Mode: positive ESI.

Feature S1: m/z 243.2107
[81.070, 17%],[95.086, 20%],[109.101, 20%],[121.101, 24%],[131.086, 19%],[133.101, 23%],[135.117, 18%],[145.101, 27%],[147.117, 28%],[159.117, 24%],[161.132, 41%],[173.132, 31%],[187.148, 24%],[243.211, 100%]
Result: Small ions: 173.132 C13H17+, 161.132 C12H17+, 109.101 C8H13+, 95.086 C7H11+, 81.070 C6H9+. Formula: undetermined. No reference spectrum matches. Retention time: 314 s.

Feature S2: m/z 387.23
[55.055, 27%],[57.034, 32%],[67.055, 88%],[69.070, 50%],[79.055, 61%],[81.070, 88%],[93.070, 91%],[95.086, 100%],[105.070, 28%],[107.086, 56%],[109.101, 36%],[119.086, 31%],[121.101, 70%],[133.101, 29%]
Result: Small ions: 119.086 C9H11+, 109.101 C8H13+, 107.086 C8H11+, 105.070 C8H9+, 95.086 C7H11+, 93.070 C7H9+, 81.070 C6H9+, 79.055 C6H7+, 69.070 C5H9+, 67.055 C5H7+, 57.034 C3H5O+, 55.055 C4H7+. Formula: undetermined. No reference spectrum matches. Retention time: 319 s.

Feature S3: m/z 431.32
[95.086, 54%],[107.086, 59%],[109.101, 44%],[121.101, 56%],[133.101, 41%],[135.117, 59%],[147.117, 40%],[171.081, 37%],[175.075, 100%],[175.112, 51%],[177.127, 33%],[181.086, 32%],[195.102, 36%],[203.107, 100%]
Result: Small ions: 109.101 C8H13+, 107.086 C8H11+, 95.086 C7H11+. Formula: undetermined. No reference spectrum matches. Retention time: 320 s.

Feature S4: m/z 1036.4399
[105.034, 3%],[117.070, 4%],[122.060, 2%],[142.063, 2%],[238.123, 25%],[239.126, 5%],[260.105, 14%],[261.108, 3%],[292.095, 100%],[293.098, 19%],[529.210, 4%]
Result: Best ion formula, uncertain: C64H60N4NaO8+. What was isolated is the M+1 isotope of that ion. Retention time: 323 s.

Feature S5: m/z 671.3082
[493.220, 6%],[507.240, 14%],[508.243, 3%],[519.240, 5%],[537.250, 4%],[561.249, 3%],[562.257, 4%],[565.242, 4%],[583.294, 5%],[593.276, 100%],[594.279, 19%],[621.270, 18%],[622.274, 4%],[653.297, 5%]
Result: Formula: undetermined. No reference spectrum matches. Retention time: 324 s.

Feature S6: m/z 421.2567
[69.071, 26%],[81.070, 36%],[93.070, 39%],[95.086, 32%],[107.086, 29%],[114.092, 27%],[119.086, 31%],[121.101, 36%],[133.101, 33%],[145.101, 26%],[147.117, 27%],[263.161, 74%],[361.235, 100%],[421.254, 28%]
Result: Small ions: 119.086 C9H11+, 107.086 C8H11+, 95.086 C7H11+, 93.070 C7H9+, 81.070 C6H9+, 69.071 C5H9+. Formula: undetermined. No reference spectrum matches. Retention time: 324 s.

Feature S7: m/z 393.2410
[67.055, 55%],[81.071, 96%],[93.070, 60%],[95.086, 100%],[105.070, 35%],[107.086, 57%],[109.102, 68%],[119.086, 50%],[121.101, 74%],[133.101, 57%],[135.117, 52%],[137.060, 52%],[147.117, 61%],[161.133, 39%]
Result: Small ions: 161.133 C12H17+, 119.086 C9H11+, 109.102 C8H13+, 107.086 C8H11+, 105.070 C8H9+, 95.086 C7H11+, 93.070 C7H9+, 81.071 C6H9+, 67.055 C5H7+. Formula: undetermined. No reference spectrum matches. Retention time: 329 s.

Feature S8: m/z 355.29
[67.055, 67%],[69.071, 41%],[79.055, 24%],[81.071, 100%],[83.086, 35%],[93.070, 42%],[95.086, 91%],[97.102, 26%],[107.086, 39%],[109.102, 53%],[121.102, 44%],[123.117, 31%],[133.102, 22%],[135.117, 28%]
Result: Small ions: 109.102 C8H13+, 107.086 C8H11+, 97.102 C7H13+, 95.086 C7H11+, 93.070 C7H9+, 83.086 C6H11+, 81.071 C6H9+, 79.055 C6H7+, 69.071 C5H9+, 67.055 C5H7+. Formula: undetermined. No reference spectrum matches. Retention time: 329 s.

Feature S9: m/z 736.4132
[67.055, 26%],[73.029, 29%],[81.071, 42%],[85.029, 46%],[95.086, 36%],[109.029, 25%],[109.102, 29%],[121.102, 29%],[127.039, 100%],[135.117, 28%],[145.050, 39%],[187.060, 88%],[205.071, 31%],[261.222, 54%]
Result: Small ions: 109.102 C8H13+, 109.029 C6H5O2+, 95.086 C7H11+, 85.029 C4H5O2+, 81.071 C6H9+, 73.029 C3H5O2+, 67.055 C5H7+. Formula: undetermined. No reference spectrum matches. Retention time: 330 s.

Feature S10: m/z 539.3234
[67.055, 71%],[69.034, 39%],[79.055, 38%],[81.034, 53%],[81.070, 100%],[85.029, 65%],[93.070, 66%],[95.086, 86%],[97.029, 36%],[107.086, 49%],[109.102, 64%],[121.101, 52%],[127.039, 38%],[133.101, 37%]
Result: Small ions: 109.102 C8H13+, 107.086 C8H11+, 97.029 C5H5O2+, 95.086 C7H11+, 93.070 C7H9+, 85.029 C4H5O2+, 81.070 C6H9+, 81.034 C5H5O+, 79.055 C6H7+, 69.034 C4H5O+, 67.055 C5H7+. Formula: undetermined. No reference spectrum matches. Retention time: 331 s.

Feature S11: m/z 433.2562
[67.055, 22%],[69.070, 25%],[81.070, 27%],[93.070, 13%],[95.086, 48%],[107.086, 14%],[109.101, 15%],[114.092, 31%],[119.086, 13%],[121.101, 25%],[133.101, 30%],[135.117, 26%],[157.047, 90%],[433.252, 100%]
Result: Small ions: 119.086 C9H11+, 109.101 C8H13+, 107.086 C8H11+, 95.086 C7H11+, 93.070 C7H9+, 81.070 C6H9+, 69.070 C5H9+, 67.055 C5H7+. Formula: undetermined. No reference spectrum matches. Retention time: 334 s.

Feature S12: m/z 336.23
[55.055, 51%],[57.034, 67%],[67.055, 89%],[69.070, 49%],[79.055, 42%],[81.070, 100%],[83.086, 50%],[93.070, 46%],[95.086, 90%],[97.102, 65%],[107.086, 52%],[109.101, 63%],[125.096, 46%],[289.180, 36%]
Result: Small ions: 109.101 C8H13+, 107.086 C8H11+, 97.102 C7H13+, 95.086 C7H11+, 93.070 C7H9+, 83.086 C6H11+, 81.070 C6H9+, 79.055 C6H7+, 69.070 C5H9+, 67.055 C5H7+, 57.034 C3H5O+, 55.055 C4H7+. Formula: undetermined. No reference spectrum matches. Retention time: 337 s.

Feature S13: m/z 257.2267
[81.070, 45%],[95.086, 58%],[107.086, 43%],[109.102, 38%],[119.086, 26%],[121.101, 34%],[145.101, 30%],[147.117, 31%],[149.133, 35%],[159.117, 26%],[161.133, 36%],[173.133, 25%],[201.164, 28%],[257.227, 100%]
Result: Small ions: 173.133 C13H17+, 161.133 C12H17+, 149.133 C11H17+, 119.086 C9H11+, 109.102 C8H13+, 107.086 C8H11+, 95.086 C7H11+, 81.070 C6H9+. Formula: undetermined. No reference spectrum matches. Retention time: 339 s.

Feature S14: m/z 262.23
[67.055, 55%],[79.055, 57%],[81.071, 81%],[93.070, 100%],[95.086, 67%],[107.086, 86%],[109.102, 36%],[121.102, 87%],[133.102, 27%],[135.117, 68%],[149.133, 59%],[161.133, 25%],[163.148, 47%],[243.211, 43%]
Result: Small ions: 163.148 C12H19+, 161.133 C12H17+, 149.133 C11H17+, 109.102 C8H13+, 107.086 C8H11+, 95.086 C7H11+, 93.070 C7H9+, 81.071 C6H9+, 79.055 C6H7+, 67.055 C5H7+. Formula: undetermined. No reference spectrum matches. Retention time: 343 s.

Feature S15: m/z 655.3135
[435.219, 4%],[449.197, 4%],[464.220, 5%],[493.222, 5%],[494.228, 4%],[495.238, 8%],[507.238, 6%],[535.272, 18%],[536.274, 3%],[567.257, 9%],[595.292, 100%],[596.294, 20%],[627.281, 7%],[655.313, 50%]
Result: Formula: undetermined. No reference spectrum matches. Retention time: 348 s.

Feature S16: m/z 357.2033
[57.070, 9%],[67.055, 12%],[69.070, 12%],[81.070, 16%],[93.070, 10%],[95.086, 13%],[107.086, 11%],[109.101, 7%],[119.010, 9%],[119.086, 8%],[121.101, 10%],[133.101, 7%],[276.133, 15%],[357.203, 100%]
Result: Small ions: 119.086 C9H11+, 109.101 C8H13+, 107.086 C8H11+, 95.086 C7H11+, 93.070 C7H9+, 81.070 C6H9+, 69.070 C5H9+, 67.055 C5H7+, 57.070 C4H9+. Formula: undetermined. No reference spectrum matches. Retention time: 349 s.

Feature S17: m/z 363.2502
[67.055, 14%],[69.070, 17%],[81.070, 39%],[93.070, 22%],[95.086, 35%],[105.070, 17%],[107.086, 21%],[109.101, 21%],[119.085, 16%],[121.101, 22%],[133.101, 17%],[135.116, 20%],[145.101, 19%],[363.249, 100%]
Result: Small ions: 119.085 C9H11+, 109.101 C8H13+, 107.086 C8H11+, 105.070 C8H9+, 95.086 C7H11+, 93.070 C7H9+, 81.070 C6H9+, 69.070 C5H9+, 67.055 C5H7+. Formula: undetermined. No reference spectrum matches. Retention time: 355 s.

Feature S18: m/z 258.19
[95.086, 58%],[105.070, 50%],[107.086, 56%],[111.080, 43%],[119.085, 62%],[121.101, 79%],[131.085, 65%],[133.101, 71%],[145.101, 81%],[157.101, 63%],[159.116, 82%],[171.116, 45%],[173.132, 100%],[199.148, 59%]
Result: Small ions: 95.086 C7H11+. Formula: undetermined. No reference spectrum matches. Retention time: 355 s.

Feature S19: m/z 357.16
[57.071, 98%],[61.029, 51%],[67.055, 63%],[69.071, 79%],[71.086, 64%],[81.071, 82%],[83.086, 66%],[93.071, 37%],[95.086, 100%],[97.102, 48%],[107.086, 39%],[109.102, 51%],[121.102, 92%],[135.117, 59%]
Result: Small ions: 109.102 C8H13+, 107.086 C8H11+, 97.102 C7H13+, 95.086 C7H11+, 93.071 C7H9+, 83.086 C6H11+, 81.071 C6H9+, 71.086 C5H11+, 69.071 C5H9+, 67.055 C5H7+, 61.029 C2H5O2+, 57.071 C4H9+. Formula: undetermined. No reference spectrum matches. Retention time: 358 s.

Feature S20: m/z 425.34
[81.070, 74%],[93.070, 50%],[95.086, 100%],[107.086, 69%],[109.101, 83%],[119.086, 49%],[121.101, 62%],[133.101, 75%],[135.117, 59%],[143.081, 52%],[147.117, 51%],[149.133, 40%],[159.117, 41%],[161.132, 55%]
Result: Small ions: 161.132 C12H17+, 149.133 C11H17+, 143.081 C6H11N2O2+, 119.086 C9H11+, 109.101 C8H13+, 107.086 C8H11+, 95.086 C7H11+, 93.070 C7H9+, 81.070 C6H9+. Formula: undetermined. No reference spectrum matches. Retention time: 360 s.

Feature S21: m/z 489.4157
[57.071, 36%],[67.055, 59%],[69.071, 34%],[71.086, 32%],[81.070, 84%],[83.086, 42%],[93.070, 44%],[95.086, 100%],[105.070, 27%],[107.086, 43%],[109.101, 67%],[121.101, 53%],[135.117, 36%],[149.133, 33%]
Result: Small ions: 149.133 C11H17+, 109.101 C8H13+, 107.086 C8H11+, 105.070 C8H9+, 95.086 C7H11+, 93.070 C7H9+, 83.086 C6H11+, 81.070 C6H9+, 71.086 C5H11+, 69.071 C5H9+, 67.055 C5H7+, 57.071 C4H9+. Formula: undetermined. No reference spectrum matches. Retention time: 366 s.

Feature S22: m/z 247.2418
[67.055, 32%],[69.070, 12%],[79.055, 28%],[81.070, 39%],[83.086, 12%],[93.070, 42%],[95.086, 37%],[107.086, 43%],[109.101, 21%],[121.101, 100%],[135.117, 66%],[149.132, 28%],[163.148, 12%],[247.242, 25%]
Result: Small ions: 163.148 C12H19+, 149.132 C11H17+, 109.101 C8H13+, 107.086 C8H11+, 95.086 C7H11+, 93.070 C7H9+, 83.086 C6H11+, 81.070 C6H9+, 79.055 C6H7+, 69.070 C5H9+, 67.055 C5H7+. Formula: undetermined. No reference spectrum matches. Retention time: 368 s.

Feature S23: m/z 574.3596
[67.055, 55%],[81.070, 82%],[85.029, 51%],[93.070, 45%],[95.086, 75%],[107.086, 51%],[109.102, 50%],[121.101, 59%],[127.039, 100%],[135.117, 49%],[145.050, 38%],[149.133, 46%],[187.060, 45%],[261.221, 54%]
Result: Small ions: 149.133 C11H17+, 109.102 C8H13+, 107.086 C8H11+, 95.086 C7H11+, 93.070 C7H9+, 85.029 C4H5O2+, 81.070 C6H9+, 67.055 C5H7+. Formula: undetermined. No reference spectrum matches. Retention time: 370 s.

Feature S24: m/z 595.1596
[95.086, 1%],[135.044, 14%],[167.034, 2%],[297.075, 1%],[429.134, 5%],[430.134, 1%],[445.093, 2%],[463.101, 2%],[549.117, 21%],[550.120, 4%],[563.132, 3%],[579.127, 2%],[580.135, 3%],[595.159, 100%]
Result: Formula: undetermined. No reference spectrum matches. Retention time: 373 s.

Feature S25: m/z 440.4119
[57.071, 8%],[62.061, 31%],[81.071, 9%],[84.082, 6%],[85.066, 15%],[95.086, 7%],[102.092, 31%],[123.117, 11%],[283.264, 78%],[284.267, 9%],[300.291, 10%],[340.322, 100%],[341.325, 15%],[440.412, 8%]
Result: Small ions: 102.092 C5H12NO+, 95.086 C7H11+, 85.066 C5H9O+, 84.082 C5H10N+, 81.071 C6H9+, 62.061 C2H8NO+, 57.071 C4H9+. Formula: undetermined. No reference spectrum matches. Retention time: 374 s.

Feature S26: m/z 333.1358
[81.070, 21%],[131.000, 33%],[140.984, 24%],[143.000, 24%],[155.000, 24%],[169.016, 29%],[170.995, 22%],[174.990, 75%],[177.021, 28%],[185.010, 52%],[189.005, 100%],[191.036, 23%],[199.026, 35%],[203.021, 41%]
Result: Small ions: 81.070 C6H9+. Formula: undetermined. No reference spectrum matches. Retention time: 375 s.

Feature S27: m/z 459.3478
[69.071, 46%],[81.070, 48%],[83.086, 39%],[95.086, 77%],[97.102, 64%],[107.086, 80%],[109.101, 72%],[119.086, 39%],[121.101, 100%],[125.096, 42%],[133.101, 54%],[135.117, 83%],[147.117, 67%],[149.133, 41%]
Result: Small ions: 149.133 C11H17+, 119.086 C9H11+, 109.101 C8H13+, 107.086 C8H11+, 97.102 C7H13+, 95.086 C7H11+, 83.086 C6H11+, 81.070 C6H9+, 69.071 C5H9+. Formula: undetermined. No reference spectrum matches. Retention time: 380 s.

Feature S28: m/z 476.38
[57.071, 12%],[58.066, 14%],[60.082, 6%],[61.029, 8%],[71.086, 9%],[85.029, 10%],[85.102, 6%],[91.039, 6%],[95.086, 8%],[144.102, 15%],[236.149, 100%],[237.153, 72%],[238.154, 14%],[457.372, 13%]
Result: Small ions: 95.086 C7H11+, 91.039 C3H7O3+, 85.102 C6H13+, 85.029 C4H5O2+, 71.086 C5H11+, 61.029 C2H5O2+, 60.082 C3H10N+, 58.066 C3H8N+, 57.071 C4H9+. Formula: undetermined. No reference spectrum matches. Retention time: 383 s.

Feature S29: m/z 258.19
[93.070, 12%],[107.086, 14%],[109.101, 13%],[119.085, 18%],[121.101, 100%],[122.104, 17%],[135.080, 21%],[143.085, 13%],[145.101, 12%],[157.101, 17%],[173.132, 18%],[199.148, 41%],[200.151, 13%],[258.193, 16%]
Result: Small ions: 109.101 C8H13+. Formula: undetermined. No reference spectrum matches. Retention time: 385 s.

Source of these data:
Organism: Euphorbiaceae
Acquired on: Q-Exactive Plus
Preparation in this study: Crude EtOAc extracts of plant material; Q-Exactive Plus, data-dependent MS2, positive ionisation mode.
Extract: ethyl acetate
Material: plant crude extract
Method: Q-Exactive Plus, ddMS2, positive mode
Setting: New Caledonia
Project: New Caledonian Euphorbiaceae part1
